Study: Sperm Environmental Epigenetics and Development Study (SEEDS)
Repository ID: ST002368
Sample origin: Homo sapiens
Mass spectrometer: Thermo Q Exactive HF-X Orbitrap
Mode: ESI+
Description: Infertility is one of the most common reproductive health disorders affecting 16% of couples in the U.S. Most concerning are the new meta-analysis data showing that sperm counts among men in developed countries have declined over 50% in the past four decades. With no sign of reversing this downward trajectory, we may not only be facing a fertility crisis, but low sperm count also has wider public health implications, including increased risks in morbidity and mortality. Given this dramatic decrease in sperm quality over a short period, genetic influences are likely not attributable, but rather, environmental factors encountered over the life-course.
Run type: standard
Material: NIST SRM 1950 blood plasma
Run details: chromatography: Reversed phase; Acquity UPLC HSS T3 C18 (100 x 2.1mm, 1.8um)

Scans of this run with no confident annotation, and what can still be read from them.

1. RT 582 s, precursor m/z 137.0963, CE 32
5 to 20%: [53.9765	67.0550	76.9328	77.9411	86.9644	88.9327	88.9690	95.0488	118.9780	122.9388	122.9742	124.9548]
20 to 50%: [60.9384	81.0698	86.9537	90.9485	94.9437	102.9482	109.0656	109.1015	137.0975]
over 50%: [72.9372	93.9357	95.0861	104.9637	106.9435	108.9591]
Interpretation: Tentative composition C9H13O+. Some main peaks are unassigned, so the spectrum may be mixed. The spectrum may be mixed.

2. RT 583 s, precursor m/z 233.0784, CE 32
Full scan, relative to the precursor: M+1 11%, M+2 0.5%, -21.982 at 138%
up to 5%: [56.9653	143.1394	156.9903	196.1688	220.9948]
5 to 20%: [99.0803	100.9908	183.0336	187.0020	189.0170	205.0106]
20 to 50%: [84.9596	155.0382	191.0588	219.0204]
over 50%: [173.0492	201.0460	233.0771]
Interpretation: Ion formula C11H14NaO4+; adduct and structure open. Another ion of the same compound would help confirm this. Some main peaks are unassigned, so the spectrum may be mixed.

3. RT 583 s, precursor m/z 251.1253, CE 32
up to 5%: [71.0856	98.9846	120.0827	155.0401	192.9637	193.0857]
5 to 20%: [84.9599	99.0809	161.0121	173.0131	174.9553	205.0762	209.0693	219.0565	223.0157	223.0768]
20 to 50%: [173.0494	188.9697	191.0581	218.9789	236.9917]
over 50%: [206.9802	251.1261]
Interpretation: Low-mass fragments fit 99.0809 C6H11O+, 71.0856 C5H11+. The spectrum may be mixed.
